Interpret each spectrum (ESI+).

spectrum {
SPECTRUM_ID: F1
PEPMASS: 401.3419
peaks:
95.0861/20 C7H11+
109.1015/22 C8H13+
119.0843/10 C9H11+
121.0999/10 C9H13+
145.0994/16
159.1165/14 C12H15+
163.1095/11
171.1173/10 C13H15+
175.1112/18 C12H15O+
184.0735/12
365.3205/15 C27H41+
383.3310/38 C27H43O+
399.3070/44
401.3416/100 C27H45O2+ (precursor)
}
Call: Ion C27H45O2+, likely [M+H]+ of C27H44O2; structure open. Class: Steroids and steroid derivatives. This scan alone may not settle the call. Retention 8.9 min.
Structure candidates for C27H44O2 [M+H]+, most likely first: 7-Oxocholesterol, CC(C)CCCC(C)C1CCC2C3C(=O)C=C4CC(O)CCC4(C)C3CCC12C, p=48%; CC(C)CCCC(C)C1CCC2C3C(=O)C=C4CCCC(O)C4(C)C3CCC12C, p=4%; CC(C)CCCC(C)C1CCC2C3CC=C4CC(O)CC(=O)C4(C)C3CCC12C, p=3%; other, p=45%

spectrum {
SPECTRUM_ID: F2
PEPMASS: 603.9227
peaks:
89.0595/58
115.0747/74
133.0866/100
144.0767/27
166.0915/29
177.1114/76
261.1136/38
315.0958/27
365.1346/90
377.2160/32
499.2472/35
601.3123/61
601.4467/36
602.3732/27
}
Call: By mass alone: 89.0595 C4H9O2+. No confident formula. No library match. Retention 8.5 min.

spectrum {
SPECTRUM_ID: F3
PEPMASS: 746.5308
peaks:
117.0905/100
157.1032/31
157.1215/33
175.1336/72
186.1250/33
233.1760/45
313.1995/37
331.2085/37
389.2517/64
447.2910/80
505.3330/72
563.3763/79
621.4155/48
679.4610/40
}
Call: Formula candidates: C40H77NO9P+, score 0.15. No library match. Retention 9.4 min.

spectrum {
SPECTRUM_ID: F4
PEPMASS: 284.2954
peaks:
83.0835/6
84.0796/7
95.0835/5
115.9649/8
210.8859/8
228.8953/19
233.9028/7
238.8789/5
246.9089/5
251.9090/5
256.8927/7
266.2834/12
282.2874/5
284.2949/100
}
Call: Ion C18H38NO+, likely [M+H]+ of C18H37NO; structure open. Retention 9.3 min.

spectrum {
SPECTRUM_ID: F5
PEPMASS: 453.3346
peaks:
149.0616/6 C9H9O2+
184.1317/4
187.0363/100 C9H8NaO3+
188.0403/14
205.0452/11
453.3345/22 C28H46NaO3+ (precursor)
}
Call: Ion formula probably C28H46NaO3+. Retention 9.9 min.
Structure candidates for C28H46O3 [M+Na]+, most likely first: Cc1c(O)cc2c(c1C=O)OC(C)(CCCC(C)CCCC(C)CCCC(C)C)CC2, p=11%; Cc1cc(O)c(C=O)c2c1OC(C)(CCCC(C)CCCC(C)CCCC(C)C)CC2, p=10%; CC(=O)c1c(O)ccc2c1OC(C)(CCCC(C)CCCC(C)CCCC(C)C)CC2, p=6%; CC(=O)c1cc2c(cc1O)OC(C)(CCCC(C)CCCC(C)CCCC(C)C)CC2, p=4%; other, p=69%

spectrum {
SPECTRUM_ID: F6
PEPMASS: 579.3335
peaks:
152.9960/7 C3H6O5P+
162.9800/7 C4H4O5P+
180.9911/50 C4H6O6P+
199.0017/8
216.9913/7 C7H6O6P+
219.0071/8
235.0016/33
237.0541/9
244.9857/19 C8H6O7P+
262.9970/100
264.0010/9
319.0604/15
375.1241/5
449.1967/8 C20H34O9P+
}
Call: Ion C28H52O10P+, likely [M+H]+ of C28H51O10P; structure open. This scan alone may not settle the call. Retention 8.2 min.
Structure candidates for C28H51O10P [M+H]+, most likely first: CCCCOC(=O)CC(C(=O)OCCCC)P(=O)(OCCCC)C(CC(=O)OCCCC)C(=O)OCCCC (in silico), p=13%; other, p=87%

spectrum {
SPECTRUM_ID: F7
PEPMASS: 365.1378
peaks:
105.0328/5
109.1018/14 C8H13+
163.0759/4 C10H11O2+
243.1036/9 C15H15O3+
365.1372/100 C20H22NaO5+ (precursor)
}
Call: Ion formula probably C20H22NaO5+. This scan alone may not settle the call. Retention 8.7 min.

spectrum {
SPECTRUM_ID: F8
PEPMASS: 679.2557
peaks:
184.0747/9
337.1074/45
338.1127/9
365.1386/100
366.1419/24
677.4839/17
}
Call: Formula candidates: C40H39O10+, score 0.17. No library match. Retention 8.1 min.

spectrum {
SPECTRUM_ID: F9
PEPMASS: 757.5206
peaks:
117.0909/6 C6H13O2+
157.1026/3 C12H13+
175.1327/3 C9H19O3+
184.0729/4
389.2504/4
445.2333/2
447.2916/4
505.3328/5
563.3739/4
621.4193/4
679.4581/2
737.5076/2
755.5564/2
757.5204/100 C42H75N2NaO6P+ (precursor)
}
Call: Ion formula probably C42H75N2NaO6P+. This ion alone may not settle the call. Retention 9.4 min.

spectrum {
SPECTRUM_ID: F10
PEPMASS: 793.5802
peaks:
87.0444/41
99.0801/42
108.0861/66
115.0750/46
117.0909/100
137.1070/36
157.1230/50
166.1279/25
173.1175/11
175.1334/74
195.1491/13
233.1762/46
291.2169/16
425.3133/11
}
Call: By mass alone: 87.0444 C4H7O2+. No confident formula. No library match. Retention 9.8 min.

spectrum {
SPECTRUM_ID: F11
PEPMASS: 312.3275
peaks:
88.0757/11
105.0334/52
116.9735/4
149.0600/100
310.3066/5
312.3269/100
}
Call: Composition C20H42NO+; not identified further. This scan alone may not settle the call. Retention 8.9 min.

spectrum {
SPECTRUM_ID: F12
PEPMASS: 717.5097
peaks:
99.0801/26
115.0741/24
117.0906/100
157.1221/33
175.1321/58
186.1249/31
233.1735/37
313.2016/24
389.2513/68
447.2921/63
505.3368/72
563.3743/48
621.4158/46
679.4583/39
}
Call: Formula candidates: C39H74O9P+, score 0.24. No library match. Retention 9.2 min.

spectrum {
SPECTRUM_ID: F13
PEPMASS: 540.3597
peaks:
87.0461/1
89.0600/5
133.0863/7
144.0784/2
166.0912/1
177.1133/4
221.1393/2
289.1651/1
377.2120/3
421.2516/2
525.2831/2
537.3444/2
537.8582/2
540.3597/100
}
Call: By mass alone: 89.0600 C4H9O2+, 87.0461 C4H7O2+. Formula candidates: C26H56NO6P2+, score 0.16. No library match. Retention 8.5 min.

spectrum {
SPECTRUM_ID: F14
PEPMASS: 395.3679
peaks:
81.0696/29 C6H9+
95.0853/28 C7H11+
105.0696/28 C8H9+
107.0853/21 C8H11+
109.1011/22 C8H13+
131.0854/28 C10H11+
133.1012/45 C10H13+
145.1012/100 C11H13+
147.1166/53 C11H15+
157.1012/25 C12H13+
159.1170/95 C12H15+
173.1319/25 C13H17+
199.1482/21 C15H19+
395.3688/64 C29H47+ (precursor)
}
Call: Ion C29H47+, likely [M+H-2H2O]+ of C29H50O2; structure open. Class: Steroids and steroid derivatives. Retention 9.3 min.

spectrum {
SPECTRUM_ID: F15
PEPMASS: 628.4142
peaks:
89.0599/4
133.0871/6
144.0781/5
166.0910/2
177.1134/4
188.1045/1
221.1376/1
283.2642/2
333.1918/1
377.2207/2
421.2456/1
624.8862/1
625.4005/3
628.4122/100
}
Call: By mass alone: 89.0599 C4H9O2+. No confident formula. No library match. Retention 8.4 min.

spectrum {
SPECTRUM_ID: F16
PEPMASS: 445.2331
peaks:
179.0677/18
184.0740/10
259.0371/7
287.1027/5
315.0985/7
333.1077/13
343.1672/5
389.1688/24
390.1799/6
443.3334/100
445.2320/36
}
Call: Ion formula probably C20H39NaO7P+. Retention 9.7 min.

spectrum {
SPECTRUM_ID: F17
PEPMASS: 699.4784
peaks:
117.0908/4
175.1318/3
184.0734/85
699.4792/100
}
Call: A weak lead: PC 30:4, C38H68NO8P, [M+H]+. What was isolated is the M+1 isotope of that ion. Retention 9.0 min.

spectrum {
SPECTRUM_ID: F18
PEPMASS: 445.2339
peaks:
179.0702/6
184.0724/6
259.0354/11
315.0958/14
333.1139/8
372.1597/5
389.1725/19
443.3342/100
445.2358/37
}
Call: Ion formula probably C20H39NaO7P+. Some main peaks are unassigned, so the spectrum may be mixed. Retention 9.6 min.

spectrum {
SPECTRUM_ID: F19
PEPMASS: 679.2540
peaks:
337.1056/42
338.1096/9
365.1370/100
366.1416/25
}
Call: Formula candidates: C40H39O10+, score 0.13. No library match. Retention 8.7 min.

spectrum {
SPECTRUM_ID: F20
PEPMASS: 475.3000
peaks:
89.0603/7
147.1188/5 C11H15+
251.0493/92
252.0530/10
307.1118/96 C16H20O4P+
308.1178/24
363.1748/100 C20H28O4P+
364.1774/18
383.3373/4
419.2376/10 C24H36O4P+
443.3563/7
472.3457/6
472.3694/8
473.3376/8
}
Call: Ion C28H44O4P+, likely [M+H]+ of C28H43O4P; structure open. Class: Organic phosphoric acids and derivatives. Retention 8.1 min.
Structure candidates for C28H43O4P [M+H]+, most likely first: bis(2,4-ditert-butylphenyl) hydrogen phosphate, CC(C)(C)c1ccc(OP(=O)(O)Oc2ccc(C(C)(C)C)cc2C(C)(C)C)c(C(C)(C)C)c1, p=30%; bis(2,6-ditert-butylphenyl) hydrogen phosphate, CC(C)(C)c1cccc(C(C)(C)C)c1OP(=O)(O)Oc1c(C(C)(C)C)cccc1C(C)(C)C, p=7%; CC(C)(C)CC(C)(C)c1ccc(OP(=O)(O)Oc2ccc(C(C)(C)CC(C)(C)C)cc2)cc1, p=4%; bis(3,5-ditert-butylphenyl) hydrogen phosphate, CC(C)(C)c1cc(OP(=O)(O)Oc2cc(C(C)(C)C)cc(C(C)(C)C)c2)cc(C(C)(C)C)c1, p=3%; other, p=56%

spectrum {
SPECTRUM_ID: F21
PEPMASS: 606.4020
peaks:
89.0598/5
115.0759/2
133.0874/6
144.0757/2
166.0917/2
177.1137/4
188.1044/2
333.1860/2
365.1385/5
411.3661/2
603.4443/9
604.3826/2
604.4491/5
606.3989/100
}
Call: By mass alone: 144.0757 C5H10N3O2+, 89.0598 C4H9O2+. No confident formula. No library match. Retention 8.5 min.

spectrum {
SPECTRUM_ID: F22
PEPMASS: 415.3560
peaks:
81.0698/10 C6H9+
95.0849/7 C7H11+
107.0837/6
109.1013/6 C8H13+
145.1018/5 C11H13+
149.1330/9 C11H17+
159.1180/7 C12H15+
163.1139/7 C11H15O+
175.1116/12 C12H15O+
215.1420/5 C15H19O+
379.3316/6
397.3499/22 C28H45O+
398.3462/7
415.3571/100 C28H47O2+ (precursor)
}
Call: Ion C28H47O2+, likely [M+H]+ of C28H46O2; structure open. This scan alone may not settle the call. Retention 9.1 min.
Structure candidates for C28H46O2 [M+H]+, most likely first: CC(C)C(C)CCC(C)C1CCC2C3C(C=O)=C4CC(O)CCC4(C)C3CCC12C, p=16%; CCC(CCCC1CCC2C3C(=O)C=C4CC(O)CCC4(C)C3CCC12C)C(C)C, p=9%; CC(CCCC(C)(C)C)C1CCC2C3C(=O)C=C4CC(O)CCC4(C)C3CCC12C, p=7%; 7-Ketocampesterol, CC(C)C(C)CCC(C)C1CCC2C3C(=O)C=C4CC(O)CCC4(C)C3CCC12C, p=6%; C=C1C(O)CC(=CC=C2CCCC3(C)C2CCC3C(C)CCCC(C)(C)C)CC1O, p=4%; other, p=58%

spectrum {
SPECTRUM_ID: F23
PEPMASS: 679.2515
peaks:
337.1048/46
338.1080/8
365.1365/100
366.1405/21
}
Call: Formula candidates: C40H39O10+, score 0.11. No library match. Retention 9.3 min.

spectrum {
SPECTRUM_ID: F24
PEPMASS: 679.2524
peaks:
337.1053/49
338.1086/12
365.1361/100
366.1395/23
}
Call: Formula candidates: C40H39O10+, score 0.16. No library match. Retention 9.4 min.

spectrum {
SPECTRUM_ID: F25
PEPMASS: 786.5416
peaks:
117.0906/4 C6H13O2+
157.1028/3 C12H13+
157.1221/2 C9H17O2+
175.1331/3 C9H19O3+
184.0734/3
186.1247/4 C11H17NNa+
389.2494/4
447.2922/5
505.3323/5
563.3753/3
621.4200/3
679.4564/3
737.5034/3
786.5419/100 C44H78NNaO7P+ (precursor)
}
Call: Likely the lipid PC O-36:6 (C44H78NO7P, [M+Na]+). This ion alone may not settle the call. Retention 9.6 min.

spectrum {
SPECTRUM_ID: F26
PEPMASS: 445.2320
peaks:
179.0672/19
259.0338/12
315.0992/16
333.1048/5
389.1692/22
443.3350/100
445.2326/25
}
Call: Ion formula probably C20H39NaO7P+. Retention 9.7 min.

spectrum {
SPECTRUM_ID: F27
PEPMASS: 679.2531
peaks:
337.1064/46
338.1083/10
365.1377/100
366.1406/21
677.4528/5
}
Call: Formula candidates: C40H39O10+, score 0.12. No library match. Retention 8.7 min.

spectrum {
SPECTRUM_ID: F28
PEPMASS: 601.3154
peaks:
179.0689/12
259.0363/15
315.0993/36
316.1024/5
443.1840/3 C19H33NaO8P+
471.1785/9 C20H33NaO9P+
499.2462/10
500.2491/3
501.2611/4
527.2419/15 C24H41NaO9P+
528.2436/4
545.2523/16 C24H43NaO10P+
546.2546/4
601.3157/100 C28H51NaO10P+ (precursor)
}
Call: Ion C28H51NaO10P+, likely [M+Na]+ of C28H51O10P; structure open. This scan alone may not settle the call. Retention 8.2 min.

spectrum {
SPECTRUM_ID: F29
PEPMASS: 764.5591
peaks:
87.0440/47 C4H7O2+
99.0781/18
108.0857/75
115.0755/39 C6H11O2+
117.0905/100 C6H13O2+
118.0949/14
137.1070/38
157.1215/39 C9H17O2+
166.1287/11
175.1330/76 C9H19O3+
184.0727/12 C5H15NO4P+
233.1743/36 C12H25O4+
291.2202/12
762.5547/12
}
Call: A weak lead: PC O-36:6, C44H78NO7P, [M+H]+. This scan alone may not settle the call. Retention 9.6 min.

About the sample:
Source: Homo sapiens
Mass spectrometer: maXis
Preparation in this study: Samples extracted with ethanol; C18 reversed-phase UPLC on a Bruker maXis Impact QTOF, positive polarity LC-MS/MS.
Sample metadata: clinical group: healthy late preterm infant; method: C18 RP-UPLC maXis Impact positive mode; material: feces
